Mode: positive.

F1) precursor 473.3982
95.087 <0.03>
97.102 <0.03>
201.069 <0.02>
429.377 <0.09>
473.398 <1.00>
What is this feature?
Tentative composition C31H53O3+. A better scan would help confirm this. It comes off at 342 s.

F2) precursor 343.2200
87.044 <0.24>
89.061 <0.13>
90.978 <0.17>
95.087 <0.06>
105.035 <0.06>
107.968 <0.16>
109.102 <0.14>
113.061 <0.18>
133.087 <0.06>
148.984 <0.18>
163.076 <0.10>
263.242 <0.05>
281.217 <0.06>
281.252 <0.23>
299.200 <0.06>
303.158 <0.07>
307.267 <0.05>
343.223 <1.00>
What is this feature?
Small ions: 87.044 C4H7O2+. No confident formula. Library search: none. It comes off at 342 s.

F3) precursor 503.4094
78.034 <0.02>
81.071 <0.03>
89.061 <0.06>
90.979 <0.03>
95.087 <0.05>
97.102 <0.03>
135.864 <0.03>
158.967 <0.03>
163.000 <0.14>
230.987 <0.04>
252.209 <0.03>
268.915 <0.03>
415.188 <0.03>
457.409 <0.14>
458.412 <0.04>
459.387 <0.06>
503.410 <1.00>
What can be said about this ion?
Tentative composition C32H55O4+. A better scan would help confirm this. It comes off at 340 s.

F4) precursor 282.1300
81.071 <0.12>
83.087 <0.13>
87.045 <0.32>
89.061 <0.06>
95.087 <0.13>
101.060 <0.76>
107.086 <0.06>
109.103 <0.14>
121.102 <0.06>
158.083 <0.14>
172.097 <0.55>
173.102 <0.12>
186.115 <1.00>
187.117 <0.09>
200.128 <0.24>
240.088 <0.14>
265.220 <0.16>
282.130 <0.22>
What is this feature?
Small ions: 172.097 C8H14NO3+, 101.060 C5H9O2+. No confident formula. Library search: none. It comes off at 341 s.

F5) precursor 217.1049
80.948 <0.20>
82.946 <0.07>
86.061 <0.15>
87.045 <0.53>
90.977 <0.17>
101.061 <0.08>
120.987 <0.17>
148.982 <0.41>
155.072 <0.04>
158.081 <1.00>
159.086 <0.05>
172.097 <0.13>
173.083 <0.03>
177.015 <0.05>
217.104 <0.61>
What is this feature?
Small ions: 172.097 C8H14NO3+, 158.081 C7H12NO3+. No confident formula. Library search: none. It comes off at 344 s.

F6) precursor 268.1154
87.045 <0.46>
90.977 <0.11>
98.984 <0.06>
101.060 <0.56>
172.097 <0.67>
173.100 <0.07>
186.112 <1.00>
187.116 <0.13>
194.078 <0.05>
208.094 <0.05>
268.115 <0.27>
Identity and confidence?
C11H19NNaO5+; most likely C11H19NO5 as [M+Na]+. No structure assigned. Class: Carboxylic acids and derivatives. This ion alone may not settle the call. It comes off at 341 s.
Annotated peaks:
- 87.045 = C4H7O2+ (C7H12NNaO3 lost)
- 101.060 = C5H9O2+ (C6H10NNaO3 lost)
- 172.097 = C8H14NO3+ (C3H5NaO2 lost)
- 186.112 = C9H16NO3+ (C2H3NaO2 lost)
- 194.078 = C8H13NNaO3+ (C3H6O2 lost)
- 208.094 = C9H15NNaO3+ (C2H4O2 lost)
- 268.115 = precursor

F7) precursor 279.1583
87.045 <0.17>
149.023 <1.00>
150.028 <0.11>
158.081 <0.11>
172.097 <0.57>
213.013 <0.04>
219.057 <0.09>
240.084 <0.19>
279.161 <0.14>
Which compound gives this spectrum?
C16H23O4+; most likely C16H22O4 as [M+H]+. No structure assigned. Class: Benzene and substituted derivatives. It comes off at 341 s.
Chance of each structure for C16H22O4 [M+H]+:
- Dibutyl phthalate, CCCCOC(=O)c1ccccc1C(=O)OCCCC, p=0.26
- Diisobutyl phthalate, CC(C)COC(=O)c1ccccc1C(=O)OCC(C)C, p=0.03
- other, p=0.71
Annotated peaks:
- 87.045 = C4H7O2+ (C12H16O2 lost)
- 149.023 = C8H5O3+ (C8H18O lost)
- 279.161 = precursor

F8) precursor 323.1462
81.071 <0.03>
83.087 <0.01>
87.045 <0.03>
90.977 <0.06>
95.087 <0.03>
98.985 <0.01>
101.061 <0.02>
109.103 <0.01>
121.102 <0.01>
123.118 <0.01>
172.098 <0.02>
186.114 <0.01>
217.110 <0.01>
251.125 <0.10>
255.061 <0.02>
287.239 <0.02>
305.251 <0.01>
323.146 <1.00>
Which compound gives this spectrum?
Tentative composition C15H24NaO6+. A better scan would help confirm this. It comes off at 343 s.

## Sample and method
Acquired on: Q-Exactive
Study design: Non-targeted LC-MS/MS profiling of methanol extracts from two Rothia isolates, with an agar blank, to look at their metabolites including valinomycin. The design compares two isolates.
Preparation in this study: Methanol extracts of Rothia isolates analysed by non-targeted LC-MS/MS on a Q-Exactive.
Extract: methanol
Run type: medium control
Title: Rothia Isolates
Keywords: Metabolic profile, Rothia, Valinomycin, non-targeted LC-MS/MS
